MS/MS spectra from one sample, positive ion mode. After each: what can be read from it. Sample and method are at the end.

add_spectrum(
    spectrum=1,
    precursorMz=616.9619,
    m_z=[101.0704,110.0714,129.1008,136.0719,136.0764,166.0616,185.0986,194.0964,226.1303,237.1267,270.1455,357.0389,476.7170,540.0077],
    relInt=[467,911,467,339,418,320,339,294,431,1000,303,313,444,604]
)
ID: Low-mass fragments fit 136.0764 C8H10NO+, 101.0704 C4H9N2O+. Often a marker: 136.0764 (tyrosine immonium); isomers are possible. Formula: undetermined. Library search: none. Retention time: 4.3 min.

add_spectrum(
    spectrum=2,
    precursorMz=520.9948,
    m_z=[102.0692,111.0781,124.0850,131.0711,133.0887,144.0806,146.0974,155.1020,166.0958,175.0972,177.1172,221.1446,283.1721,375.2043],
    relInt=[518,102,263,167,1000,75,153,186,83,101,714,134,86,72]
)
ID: Low-mass fragments fit 144.0806 C10H10N+. Formula: undetermined. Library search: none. Retention time: 5.4 min.

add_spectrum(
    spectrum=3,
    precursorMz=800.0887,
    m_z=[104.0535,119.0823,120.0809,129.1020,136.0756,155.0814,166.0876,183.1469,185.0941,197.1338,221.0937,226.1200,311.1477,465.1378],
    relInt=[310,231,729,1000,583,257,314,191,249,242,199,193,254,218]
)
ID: Low-mass fragments fit 120.0809 C8H10N+. Often a marker: 120.0809 (phenylalanine immonium); isomers are possible. Formula: undetermined. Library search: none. Retention time: 6.0 min.

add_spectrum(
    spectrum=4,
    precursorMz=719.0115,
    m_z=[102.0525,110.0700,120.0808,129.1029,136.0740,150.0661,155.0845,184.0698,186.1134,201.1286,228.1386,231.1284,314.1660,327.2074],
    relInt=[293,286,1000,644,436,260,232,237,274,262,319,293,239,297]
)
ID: Low-mass fragments fit 129.1029 C6H13N2O+, 120.0808 C8H10N+. Often a marker: 120.0808 (phenylalanine immonium); isomers are possible. Formula: undetermined. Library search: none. Retention time: 6.0 min.

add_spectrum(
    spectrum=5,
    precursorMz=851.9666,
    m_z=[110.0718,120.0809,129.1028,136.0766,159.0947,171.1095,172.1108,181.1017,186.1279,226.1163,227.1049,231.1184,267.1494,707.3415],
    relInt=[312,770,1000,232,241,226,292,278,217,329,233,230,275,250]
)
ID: Low-mass fragments fit 129.1028 C6H13N2O+, 120.0809 C8H10N+. Often a marker: 120.0809 (phenylalanine immonium); isomers are possible. Formula: undetermined. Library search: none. Retention time: 6.1 min.

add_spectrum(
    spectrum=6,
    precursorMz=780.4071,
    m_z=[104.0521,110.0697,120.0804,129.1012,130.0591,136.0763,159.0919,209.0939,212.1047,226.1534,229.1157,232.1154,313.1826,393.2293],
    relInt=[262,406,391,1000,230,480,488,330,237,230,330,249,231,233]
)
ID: Low-mass fragments fit 136.0763 C8H10NO+, 120.0804 C8H10N+. Often a marker: 136.0763 (tyrosine immonium), 120.0804 (phenylalanine immonium); isomers are possible. Formula: undetermined. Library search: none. Retention time: 6.2 min.

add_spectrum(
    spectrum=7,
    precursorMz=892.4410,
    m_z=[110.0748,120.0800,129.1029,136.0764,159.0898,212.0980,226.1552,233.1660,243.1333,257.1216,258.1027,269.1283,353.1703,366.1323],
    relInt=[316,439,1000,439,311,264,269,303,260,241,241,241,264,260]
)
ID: Low-mass fragments fit 136.0764 C8H10NO+, 129.1029 C6H13N2O+. Often a marker: 136.0764 (tyrosine immonium); isomers are possible. Formula: undetermined. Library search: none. Retention time: 6.2 min.

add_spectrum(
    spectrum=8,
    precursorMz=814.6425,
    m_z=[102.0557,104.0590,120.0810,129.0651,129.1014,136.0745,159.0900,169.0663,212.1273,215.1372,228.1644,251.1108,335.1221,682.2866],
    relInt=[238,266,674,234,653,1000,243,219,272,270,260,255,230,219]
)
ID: Low-mass fragments fit 120.0810 C8H10N+, 102.0557 C4H8NO2+. Often a marker: 120.0810 (phenylalanine immonium); isomers are possible. Formula: undetermined. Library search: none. Retention time: 6.2 min.

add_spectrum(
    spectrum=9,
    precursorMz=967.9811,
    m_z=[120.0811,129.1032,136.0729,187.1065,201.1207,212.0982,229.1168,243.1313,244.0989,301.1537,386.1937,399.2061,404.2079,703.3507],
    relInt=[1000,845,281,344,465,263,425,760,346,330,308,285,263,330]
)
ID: Low-mass fragments fit 129.1032 C6H13N2O+, 120.0811 C8H10N+. Often a marker: 120.0811 (phenylalanine immonium); isomers are possible. Formula: undetermined. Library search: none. Retention time: 6.3 min.

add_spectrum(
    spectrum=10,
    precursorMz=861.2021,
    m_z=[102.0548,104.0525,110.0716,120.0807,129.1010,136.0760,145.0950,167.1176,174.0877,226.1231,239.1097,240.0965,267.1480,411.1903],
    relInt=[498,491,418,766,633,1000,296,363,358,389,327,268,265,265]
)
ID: Low-mass fragments fit 120.0807 C8H10N+, 102.0548 C4H8NO2+. Often a marker: 120.0807 (phenylalanine immonium); isomers are possible. Formula: undetermined. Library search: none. Retention time: 6.4 min.

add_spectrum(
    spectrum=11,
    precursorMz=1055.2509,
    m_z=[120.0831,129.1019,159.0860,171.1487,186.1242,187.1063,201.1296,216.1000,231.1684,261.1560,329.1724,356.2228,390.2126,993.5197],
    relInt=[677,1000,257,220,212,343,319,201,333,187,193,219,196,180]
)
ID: Formula: undetermined. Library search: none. Retention time: 6.4 min.

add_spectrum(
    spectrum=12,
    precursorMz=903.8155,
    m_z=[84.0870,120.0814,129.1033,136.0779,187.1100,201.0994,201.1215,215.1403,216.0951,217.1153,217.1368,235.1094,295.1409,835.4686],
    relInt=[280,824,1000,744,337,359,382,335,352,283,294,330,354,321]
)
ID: Low-mass fragments fit 129.1033 C6H13N2O+, 120.0814 C8H10N+. Often a marker: 120.0814 (phenylalanine immonium); isomers are possible. Formula: undetermined. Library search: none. Retention time: 6.4 min.

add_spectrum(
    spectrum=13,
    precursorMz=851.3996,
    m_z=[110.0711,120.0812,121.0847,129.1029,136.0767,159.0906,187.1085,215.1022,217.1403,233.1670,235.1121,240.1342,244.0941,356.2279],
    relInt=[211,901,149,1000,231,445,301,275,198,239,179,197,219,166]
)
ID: Low-mass fragments fit 129.1029 C6H13N2O+, 120.0812 C8H10N+. Often a marker: 120.0812 (phenylalanine immonium); isomers are possible. Formula: undetermined. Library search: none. Retention time: 6.5 min.

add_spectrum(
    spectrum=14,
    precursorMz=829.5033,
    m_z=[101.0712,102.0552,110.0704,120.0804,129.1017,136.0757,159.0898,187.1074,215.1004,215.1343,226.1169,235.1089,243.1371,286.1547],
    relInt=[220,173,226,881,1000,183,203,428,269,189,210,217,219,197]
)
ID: Low-mass fragments fit 120.0804 C8H10N+, 102.0552 C4H8NO2+, 101.0712 C4H9N2O+. Often a marker: 120.0804 (phenylalanine immonium); isomers are possible. Formula: undetermined. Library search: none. Retention time: 6.5 min.

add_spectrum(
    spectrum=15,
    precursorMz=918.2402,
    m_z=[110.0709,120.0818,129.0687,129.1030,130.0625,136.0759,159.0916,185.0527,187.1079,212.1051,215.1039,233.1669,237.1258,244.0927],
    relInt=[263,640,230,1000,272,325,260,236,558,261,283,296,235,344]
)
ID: Low-mass fragments fit 129.1030 C6H13N2O+. Formula: undetermined. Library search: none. Retention time: 6.5 min.

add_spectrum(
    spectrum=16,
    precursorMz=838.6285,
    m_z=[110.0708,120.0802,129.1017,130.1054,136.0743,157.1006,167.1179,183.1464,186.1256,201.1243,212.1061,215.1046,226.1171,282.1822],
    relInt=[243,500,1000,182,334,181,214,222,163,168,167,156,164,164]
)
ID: Low-mass fragments fit 157.1006 C12H13+, 120.0802 C8H10N+. Often a marker: 120.0802 (phenylalanine immonium); isomers are possible. Formula: undetermined. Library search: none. Retention time: 6.5 min.

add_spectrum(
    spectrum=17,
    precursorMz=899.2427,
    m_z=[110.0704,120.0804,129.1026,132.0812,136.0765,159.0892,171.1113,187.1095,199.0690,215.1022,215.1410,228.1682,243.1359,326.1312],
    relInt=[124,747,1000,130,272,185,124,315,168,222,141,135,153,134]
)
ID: Low-mass fragments fit 136.0765 C8H10NO+, 132.0812 C9H10N+, 129.1026 C6H13N2O+, 120.0804 C8H10N+. Often a marker: 136.0765 (tyrosine immonium), 120.0804 (phenylalanine immonium); isomers are possible. Formula: undetermined. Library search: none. Retention time: 6.6 min.

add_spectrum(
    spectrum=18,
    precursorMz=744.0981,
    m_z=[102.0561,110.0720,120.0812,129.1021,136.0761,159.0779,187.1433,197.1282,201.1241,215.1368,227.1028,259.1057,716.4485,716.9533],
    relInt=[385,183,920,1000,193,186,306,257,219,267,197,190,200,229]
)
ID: Low-mass fragments fit 136.0761 C8H10NO+, 120.0812 C8H10N+. Often a marker: 136.0761 (tyrosine immonium), 120.0812 (phenylalanine immonium); isomers are possible. Formula: undetermined. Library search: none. Retention time: 6.6 min.

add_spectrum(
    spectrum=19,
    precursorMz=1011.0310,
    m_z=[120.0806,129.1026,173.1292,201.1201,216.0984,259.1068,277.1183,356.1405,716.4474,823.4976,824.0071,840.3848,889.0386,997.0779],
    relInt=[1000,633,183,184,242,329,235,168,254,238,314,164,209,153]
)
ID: Low-mass fragments fit 129.1026 C6H13N2O+, 120.0806 C8H10N+. Often a marker: 120.0806 (phenylalanine immonium); isomers are possible. Formula: undetermined. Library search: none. Retention time: 6.6 min.

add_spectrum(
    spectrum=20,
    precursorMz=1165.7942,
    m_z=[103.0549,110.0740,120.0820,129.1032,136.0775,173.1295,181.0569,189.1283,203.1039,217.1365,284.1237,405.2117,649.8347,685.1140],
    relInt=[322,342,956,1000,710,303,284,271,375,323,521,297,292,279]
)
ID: Low-mass fragments fit 129.1032 C6H13N2O+, 103.0549 C8H7+. Formula: undetermined. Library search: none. Retention time: 6.7 min.

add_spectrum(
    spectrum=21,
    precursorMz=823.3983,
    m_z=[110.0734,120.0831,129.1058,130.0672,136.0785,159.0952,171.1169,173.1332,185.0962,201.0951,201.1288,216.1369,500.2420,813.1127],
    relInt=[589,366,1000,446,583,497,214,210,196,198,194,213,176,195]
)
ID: Low-mass fragments fit 171.1169 C13H15+. Formula: undetermined. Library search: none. Retention time: 6.7 min.

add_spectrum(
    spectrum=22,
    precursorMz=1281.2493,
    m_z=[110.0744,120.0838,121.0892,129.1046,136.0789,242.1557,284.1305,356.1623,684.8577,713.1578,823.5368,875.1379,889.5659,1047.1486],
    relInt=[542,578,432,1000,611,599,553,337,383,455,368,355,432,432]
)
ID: Formula: undetermined. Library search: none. Retention time: 6.7 min.

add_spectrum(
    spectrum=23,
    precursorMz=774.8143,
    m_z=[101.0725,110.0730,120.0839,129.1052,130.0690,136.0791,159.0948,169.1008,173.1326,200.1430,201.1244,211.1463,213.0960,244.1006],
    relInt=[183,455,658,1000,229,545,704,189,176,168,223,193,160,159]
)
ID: Low-mass fragments fit 173.1326 C13H17+, 169.1008 C13H13+. Formula: undetermined. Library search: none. Retention time: 6.7 min.

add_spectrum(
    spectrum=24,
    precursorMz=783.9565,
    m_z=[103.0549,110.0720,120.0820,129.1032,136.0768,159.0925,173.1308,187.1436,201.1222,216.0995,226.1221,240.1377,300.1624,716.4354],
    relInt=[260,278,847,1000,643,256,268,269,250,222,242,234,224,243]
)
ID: Low-mass fragments fit 129.1032 C6H13N2O+, 103.0549 C8H7+. Formula: undetermined. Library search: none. Retention time: 6.7 min.

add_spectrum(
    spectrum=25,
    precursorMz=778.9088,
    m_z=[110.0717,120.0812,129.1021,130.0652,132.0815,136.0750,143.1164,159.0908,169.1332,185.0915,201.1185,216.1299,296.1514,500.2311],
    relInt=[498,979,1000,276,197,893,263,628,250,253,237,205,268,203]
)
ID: Low-mass fragments fit 132.0815 C9H10N+, 130.0652 C9H8N+, 120.0812 C8H10N+. Often a marker: 130.0652 (indole methylene), 120.0812 (phenylalanine immonium); isomers are possible. Formula: undetermined. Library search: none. Retention time: 6.7 min.

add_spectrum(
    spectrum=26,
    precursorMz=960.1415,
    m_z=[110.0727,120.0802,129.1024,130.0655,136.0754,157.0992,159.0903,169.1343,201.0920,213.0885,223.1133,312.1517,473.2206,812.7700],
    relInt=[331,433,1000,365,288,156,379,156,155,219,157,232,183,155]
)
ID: Low-mass fragments fit 169.1343 C9H17N2O+, 130.0655 C9H8N+, 120.0802 C8H10N+. Often a marker: 130.0655 (indole methylene), 120.0802 (phenylalanine immonium); isomers are possible. Formula: undetermined. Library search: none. Retention time: 6.7 min.

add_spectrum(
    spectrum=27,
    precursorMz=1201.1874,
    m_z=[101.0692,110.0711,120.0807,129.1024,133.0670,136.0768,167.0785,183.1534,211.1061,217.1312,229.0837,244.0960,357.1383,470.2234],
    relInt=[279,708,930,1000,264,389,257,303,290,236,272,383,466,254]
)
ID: Low-mass fragments fit 120.0807 C8H10N+. Often a marker: 120.0807 (phenylalanine immonium); isomers are possible. Formula: undetermined. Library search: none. Retention time: 6.8 min.

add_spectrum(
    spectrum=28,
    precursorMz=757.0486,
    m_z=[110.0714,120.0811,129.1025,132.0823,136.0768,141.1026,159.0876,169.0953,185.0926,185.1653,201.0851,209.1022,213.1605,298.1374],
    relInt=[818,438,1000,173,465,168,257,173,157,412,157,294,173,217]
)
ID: Low-mass fragments fit 141.1026 C7H13N2O+, 120.0811 C8H10N+. Often a marker: 120.0811 (phenylalanine immonium); isomers are possible. Formula: undetermined. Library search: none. Retention time: 6.8 min.

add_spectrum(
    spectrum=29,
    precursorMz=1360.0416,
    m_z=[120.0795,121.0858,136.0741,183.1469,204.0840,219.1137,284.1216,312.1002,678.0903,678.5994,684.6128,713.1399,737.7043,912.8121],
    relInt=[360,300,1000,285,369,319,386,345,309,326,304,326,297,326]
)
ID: Low-mass fragments fit 121.0858 C5H13O3+. Formula: undetermined. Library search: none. Retention time: 6.8 min.

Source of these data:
Organism or sample type: Homo sapiens
MS platform: maXis
Study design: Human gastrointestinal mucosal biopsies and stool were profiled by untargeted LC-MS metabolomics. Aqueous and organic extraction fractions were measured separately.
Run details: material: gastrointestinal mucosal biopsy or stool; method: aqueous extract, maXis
Study: Human dataset
MassIVE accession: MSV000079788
